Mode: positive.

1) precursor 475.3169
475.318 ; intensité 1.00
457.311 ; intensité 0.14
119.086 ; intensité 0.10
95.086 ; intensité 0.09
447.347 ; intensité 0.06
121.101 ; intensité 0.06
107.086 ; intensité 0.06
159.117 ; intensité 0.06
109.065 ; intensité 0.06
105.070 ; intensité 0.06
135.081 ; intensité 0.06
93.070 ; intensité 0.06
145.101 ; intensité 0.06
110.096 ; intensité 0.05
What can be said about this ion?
By mass alone: 159.117 C12H15+, 135.081 C9H11O+, 121.101 C9H13+, 119.086 C9H11+, 110.096 C7H12N+, 109.065 C7H9O+, 107.086 C8H11+, 105.070 C8H9+, 95.086 C7H11+, 93.070 C7H9+. It comes off at 7.3 min.

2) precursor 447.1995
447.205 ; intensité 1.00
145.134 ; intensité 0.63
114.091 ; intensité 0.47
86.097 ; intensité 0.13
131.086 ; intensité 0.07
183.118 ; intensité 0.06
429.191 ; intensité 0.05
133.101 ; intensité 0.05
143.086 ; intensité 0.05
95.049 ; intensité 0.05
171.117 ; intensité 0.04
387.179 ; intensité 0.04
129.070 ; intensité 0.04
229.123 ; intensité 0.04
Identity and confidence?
By mass alone: 171.117 C13H15+, 145.134 C7H17N2O+, 143.086 C11H11+, 131.086 C10H11+, 129.070 C10H9+, 114.091 C6H12NO+, 95.049 C6H7O+, 86.097 C5H12N+. Often a marker: 86.097 (leucine or isoleucine immonium); isomers are possible. It comes off at 7.3 min.

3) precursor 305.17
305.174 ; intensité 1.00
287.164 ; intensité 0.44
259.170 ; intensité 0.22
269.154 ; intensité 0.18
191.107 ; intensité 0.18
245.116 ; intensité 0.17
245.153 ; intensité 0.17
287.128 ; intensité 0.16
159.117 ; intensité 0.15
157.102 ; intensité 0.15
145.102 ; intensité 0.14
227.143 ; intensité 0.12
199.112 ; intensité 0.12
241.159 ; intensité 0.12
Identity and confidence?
Probably not a sample metabolite as such: calcium adduct ion, CaC13H31NO2S+. It comes off at 7.1 min.

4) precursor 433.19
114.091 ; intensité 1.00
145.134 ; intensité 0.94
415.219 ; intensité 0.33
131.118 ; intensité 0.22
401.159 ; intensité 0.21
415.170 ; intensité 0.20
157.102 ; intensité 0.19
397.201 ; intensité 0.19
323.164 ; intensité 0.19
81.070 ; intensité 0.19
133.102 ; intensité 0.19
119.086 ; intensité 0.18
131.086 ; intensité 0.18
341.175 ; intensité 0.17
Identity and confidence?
By mass alone: 145.134 C7H17N2O+, 131.118 C6H15N2O+, 131.086 C10H11+, 119.086 C9H11+, 114.091 C6H12NO+, 81.070 C6H9+. It comes off at 7.2 min.

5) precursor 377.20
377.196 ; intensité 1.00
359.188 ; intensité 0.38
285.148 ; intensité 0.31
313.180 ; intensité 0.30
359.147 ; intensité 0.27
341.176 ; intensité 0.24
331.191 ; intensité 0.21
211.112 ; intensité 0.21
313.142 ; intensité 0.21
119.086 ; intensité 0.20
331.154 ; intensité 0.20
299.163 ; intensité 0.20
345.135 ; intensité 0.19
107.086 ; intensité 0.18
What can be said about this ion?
Probably not a sample metabolite as such: calcium adduct ion, CaC17H36NO3Cl+. It comes off at 7.3 min.

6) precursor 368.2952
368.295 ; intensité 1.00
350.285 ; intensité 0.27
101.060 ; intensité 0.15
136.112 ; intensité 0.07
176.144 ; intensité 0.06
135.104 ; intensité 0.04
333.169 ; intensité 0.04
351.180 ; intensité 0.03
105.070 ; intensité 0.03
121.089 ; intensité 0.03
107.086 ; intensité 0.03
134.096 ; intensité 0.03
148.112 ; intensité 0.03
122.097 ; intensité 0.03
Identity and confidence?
By mass alone: 148.112 C10H14N+, 136.112 C9H14N+, 134.096 C9H12N+, 122.097 C8H12N+, 107.086 C8H11+, 105.070 C8H9+, 101.060 C5H9O2+. It comes off at 7.1 min.

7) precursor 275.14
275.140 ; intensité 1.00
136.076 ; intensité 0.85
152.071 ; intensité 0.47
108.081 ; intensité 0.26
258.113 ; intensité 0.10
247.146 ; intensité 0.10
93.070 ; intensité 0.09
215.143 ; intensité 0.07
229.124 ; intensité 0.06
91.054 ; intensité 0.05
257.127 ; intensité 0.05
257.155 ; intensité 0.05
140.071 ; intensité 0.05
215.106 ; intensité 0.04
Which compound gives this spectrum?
By mass alone: 152.071 C8H10NO2+, 140.071 C7H10NO2+, 136.076 C8H10NO+, 108.081 C7H10N+, 93.070 C7H9+, 91.054 C7H7+. Often a marker: 136.076 (tyrosine immonium); isomers are possible. It comes off at 7.1 min.

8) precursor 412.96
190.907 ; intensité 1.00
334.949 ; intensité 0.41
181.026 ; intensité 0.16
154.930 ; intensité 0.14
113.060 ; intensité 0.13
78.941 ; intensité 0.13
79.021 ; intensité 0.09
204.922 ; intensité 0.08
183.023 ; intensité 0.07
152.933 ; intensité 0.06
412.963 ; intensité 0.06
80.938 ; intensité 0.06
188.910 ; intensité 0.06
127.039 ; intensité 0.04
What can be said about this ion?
Likely inorganic or metal-containing ion. It comes off at 6.9 min.

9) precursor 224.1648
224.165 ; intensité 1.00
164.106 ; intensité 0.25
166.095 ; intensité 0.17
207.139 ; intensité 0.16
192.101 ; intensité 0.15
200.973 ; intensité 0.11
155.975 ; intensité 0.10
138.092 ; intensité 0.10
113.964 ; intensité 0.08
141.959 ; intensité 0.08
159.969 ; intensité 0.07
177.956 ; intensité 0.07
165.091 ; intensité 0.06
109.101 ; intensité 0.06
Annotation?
By mass alone: 138.092 C8H12NO+, 109.101 C8H13+. It comes off at 7.1 min.

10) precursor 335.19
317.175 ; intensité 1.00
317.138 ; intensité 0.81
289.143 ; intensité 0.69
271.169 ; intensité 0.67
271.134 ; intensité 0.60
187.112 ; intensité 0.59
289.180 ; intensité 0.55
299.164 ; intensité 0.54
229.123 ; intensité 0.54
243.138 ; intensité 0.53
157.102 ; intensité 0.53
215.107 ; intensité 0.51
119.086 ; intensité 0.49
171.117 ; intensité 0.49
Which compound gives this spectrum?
Probably not a sample metabolite as such: calcium adduct ion, CaC18H31O3+. It comes off at 7.0 min.

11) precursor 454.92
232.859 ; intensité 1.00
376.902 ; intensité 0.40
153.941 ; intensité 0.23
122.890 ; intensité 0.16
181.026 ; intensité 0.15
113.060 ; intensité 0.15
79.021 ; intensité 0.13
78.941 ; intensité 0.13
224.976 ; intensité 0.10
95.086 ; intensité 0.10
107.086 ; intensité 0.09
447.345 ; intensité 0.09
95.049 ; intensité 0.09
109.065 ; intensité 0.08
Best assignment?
By mass alone: 113.060 C6H9O2+, 109.065 C7H9O+, 107.086 C8H11+, 95.086 C7H11+, 95.049 C6H7O+. It comes off at 7.0 min.

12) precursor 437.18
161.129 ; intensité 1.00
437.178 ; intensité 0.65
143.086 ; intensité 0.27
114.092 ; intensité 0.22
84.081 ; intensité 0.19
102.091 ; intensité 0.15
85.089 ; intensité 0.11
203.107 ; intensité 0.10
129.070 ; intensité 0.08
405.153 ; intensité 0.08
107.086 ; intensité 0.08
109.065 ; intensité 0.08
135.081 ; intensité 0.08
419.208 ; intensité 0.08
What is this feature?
By mass alone: 161.129 C7H17N2O2+, 143.086 C11H11+, 135.081 C9H11O+, 129.070 C10H9+, 114.092 C6H12NO+, 109.065 C7H9O+, 107.086 C8H11+, 102.091 C5H12NO+, 84.081 C5H10N+. Often a marker: 84.081 (lysine or pipecolate immonium); isomers are possible. It comes off at 7.1 min.

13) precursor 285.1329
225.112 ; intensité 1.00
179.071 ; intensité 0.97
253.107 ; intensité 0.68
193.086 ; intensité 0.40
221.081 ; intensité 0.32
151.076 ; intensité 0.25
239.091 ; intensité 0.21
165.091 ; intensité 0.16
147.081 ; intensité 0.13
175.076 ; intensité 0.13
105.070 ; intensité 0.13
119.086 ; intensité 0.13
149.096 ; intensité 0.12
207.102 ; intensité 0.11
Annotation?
By mass alone: 149.096 C10H13O+, 119.086 C9H11+, 105.070 C8H9+. It comes off at 7.1 min.

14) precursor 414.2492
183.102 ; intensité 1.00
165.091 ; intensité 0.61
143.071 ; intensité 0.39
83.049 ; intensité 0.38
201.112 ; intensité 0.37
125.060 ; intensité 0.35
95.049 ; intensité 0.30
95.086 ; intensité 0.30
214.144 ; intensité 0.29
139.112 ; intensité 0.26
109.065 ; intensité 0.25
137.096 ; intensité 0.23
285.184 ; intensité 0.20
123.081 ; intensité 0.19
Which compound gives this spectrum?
By mass alone: 143.071 C7H11O3+, 139.112 C9H15O+, 137.096 C9H13O+, 125.060 C7H9O2+, 123.081 C8H11O+, 109.065 C7H9O+, 95.086 C7H11+, 95.049 C6H7O+, 83.049 C5H7O+. It comes off at 6.9 min.

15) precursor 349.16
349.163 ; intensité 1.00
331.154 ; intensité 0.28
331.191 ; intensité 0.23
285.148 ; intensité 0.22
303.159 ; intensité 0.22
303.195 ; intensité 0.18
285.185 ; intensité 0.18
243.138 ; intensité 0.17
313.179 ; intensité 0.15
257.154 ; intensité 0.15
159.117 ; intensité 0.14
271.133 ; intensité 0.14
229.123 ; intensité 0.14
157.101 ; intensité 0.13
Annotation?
Probably not a sample metabolite as such: calcium adduct ion, CaC14H31NO4S+. It comes off at 7.1 min.

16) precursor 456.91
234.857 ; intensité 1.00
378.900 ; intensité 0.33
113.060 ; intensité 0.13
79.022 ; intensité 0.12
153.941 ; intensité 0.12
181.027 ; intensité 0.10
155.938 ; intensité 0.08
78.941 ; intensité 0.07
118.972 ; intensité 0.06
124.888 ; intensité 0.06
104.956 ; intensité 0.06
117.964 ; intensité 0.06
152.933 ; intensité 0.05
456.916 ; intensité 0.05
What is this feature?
Likely inorganic or metal-containing ion. It comes off at 7.0 min.

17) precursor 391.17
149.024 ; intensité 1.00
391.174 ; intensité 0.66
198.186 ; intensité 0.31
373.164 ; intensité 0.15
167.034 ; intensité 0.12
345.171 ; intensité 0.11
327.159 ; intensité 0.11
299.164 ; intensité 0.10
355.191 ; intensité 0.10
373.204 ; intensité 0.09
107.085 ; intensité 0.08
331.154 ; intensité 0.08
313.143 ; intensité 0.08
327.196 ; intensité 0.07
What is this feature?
Probably not a sample metabolite as such: calcium adduct ion, CaC16H33NO5S+. It comes off at 7.0 min.

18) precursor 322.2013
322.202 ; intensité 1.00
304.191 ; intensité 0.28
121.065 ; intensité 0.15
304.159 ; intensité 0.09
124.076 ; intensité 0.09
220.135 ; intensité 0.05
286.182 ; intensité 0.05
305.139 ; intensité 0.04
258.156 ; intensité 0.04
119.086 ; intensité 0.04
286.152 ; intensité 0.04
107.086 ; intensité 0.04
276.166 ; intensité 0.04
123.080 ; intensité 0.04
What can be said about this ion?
By mass alone: 124.076 C7H10NO+, 123.080 C8H11O+, 121.065 C8H9O+, 119.086 C9H11+, 107.086 C8H11+. It comes off at 7.0 min.

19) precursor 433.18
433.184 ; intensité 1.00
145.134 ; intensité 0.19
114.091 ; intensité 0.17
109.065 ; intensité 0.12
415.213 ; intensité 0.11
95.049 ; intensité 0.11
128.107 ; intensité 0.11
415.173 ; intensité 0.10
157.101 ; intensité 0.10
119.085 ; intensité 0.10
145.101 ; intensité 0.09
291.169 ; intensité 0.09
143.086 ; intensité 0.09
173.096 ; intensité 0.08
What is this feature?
By mass alone: 145.134 C7H17N2O+, 143.086 C11H11+, 128.107 C7H14NO+, 119.085 C9H11+, 114.091 C6H12NO+, 109.065 C7H9O+, 95.049 C6H7O+. It comes off at 7.3 min.

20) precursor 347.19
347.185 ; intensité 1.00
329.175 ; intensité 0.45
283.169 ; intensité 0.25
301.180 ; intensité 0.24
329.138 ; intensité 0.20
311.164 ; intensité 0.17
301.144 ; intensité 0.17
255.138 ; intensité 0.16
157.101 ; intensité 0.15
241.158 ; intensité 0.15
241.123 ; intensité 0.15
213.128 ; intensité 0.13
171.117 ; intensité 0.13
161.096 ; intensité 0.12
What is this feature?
By mass alone: 171.117 C13H15+. It comes off at 7.0 min.

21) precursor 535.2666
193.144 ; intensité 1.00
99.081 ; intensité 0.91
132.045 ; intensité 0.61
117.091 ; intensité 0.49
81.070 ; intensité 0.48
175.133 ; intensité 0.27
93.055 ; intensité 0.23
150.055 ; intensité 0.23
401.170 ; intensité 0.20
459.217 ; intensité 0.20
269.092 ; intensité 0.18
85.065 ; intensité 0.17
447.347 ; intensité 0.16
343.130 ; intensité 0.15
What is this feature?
By mass alone: 117.091 C6H13O2+, 99.081 C6H11O+, 93.055 C3H9O3+, 85.065 C5H9O+, 81.070 C6H9+. It comes off at 7.3 min.

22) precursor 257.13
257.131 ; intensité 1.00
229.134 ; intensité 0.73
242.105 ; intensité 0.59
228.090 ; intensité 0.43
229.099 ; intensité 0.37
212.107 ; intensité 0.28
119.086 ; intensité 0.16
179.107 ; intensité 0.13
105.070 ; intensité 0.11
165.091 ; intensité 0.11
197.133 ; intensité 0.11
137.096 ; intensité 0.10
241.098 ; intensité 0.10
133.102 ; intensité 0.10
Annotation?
By mass alone: 137.096 C9H13O+, 119.086 C9H11+, 105.070 C8H9+. It comes off at 7.3 min.

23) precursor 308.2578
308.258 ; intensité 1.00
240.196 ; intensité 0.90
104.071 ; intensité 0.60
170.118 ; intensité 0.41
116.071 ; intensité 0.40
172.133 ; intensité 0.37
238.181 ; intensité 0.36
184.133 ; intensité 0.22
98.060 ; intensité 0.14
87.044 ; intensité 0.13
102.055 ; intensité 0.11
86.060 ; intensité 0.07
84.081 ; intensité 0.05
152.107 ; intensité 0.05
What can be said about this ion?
By mass alone: 172.133 C9H18NO2+, 170.118 C9H16NO2+, 152.107 C9H14NO+, 116.071 C5H10NO2+, 104.071 C4H10NO2+, 102.055 C4H8NO2+, 98.060 C5H8NO+, 87.044 C4H7O2+, 86.060 C4H8NO+, 84.081 C5H10N+. It comes off at 7.0 min.

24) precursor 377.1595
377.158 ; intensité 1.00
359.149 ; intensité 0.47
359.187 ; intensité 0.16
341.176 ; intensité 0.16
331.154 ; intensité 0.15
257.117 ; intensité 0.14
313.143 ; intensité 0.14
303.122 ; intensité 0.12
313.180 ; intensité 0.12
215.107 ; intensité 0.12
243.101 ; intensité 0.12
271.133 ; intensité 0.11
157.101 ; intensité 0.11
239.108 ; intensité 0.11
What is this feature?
No confident match or formula. It comes off at 6.8 min.

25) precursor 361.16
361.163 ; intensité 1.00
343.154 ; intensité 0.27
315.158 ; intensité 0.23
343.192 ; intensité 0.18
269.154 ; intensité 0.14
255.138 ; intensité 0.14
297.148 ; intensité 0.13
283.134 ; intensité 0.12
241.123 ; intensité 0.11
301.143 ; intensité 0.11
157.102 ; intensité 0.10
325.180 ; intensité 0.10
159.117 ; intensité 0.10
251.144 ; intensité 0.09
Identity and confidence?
Probably not a sample metabolite as such: calcium adduct ion, CaC15H31NO4S+. It comes off at 7.2 min.

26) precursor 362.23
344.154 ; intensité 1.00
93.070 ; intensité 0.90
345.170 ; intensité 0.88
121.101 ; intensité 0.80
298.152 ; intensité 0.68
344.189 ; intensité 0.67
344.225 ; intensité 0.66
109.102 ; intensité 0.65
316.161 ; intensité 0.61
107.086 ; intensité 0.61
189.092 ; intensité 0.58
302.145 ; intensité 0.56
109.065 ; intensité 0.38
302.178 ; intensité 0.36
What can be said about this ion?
By mass alone: 121.101 C9H13+, 109.102 C8H13+, 109.065 C7H9O+, 107.086 C8H11+, 93.070 C7H9+. It comes off at 6.9 min.

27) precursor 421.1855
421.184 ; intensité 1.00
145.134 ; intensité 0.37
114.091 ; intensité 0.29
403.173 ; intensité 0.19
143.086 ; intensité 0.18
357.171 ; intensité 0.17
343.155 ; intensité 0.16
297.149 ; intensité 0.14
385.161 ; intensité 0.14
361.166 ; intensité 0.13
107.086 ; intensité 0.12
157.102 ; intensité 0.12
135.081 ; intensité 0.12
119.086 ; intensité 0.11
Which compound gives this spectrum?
By mass alone: 145.134 C7H17N2O+, 143.086 C11H11+, 135.081 C9H11O+, 119.086 C9H11+, 114.091 C6H12NO+, 107.086 C8H11+. It comes off at 7.0 min.

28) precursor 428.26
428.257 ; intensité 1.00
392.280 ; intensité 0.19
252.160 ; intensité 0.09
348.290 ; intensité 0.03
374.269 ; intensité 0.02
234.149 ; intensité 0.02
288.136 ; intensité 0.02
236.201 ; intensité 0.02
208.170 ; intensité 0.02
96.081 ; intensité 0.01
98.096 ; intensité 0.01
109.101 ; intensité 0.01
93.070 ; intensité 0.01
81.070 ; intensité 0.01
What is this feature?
By mass alone: 109.101 C8H13+, 98.096 C6H12N+, 96.081 C6H10N+. It comes off at 6.9 min.

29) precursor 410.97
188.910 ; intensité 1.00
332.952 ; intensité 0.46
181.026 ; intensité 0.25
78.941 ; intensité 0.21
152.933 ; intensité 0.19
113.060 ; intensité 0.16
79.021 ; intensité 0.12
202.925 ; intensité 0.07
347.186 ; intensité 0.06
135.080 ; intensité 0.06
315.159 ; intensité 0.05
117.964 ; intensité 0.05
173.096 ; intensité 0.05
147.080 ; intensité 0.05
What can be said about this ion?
By mass alone: 135.080 C9H11O+, 113.060 C6H9O2+. It comes off at 6.9 min.

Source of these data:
Source given for the study: environmental samples
Acquired on: Q Exactive
Preparation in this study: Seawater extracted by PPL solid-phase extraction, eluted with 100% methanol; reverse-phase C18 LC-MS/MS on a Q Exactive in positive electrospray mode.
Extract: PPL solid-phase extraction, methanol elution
Material: seawater dissolved organic matter
Method: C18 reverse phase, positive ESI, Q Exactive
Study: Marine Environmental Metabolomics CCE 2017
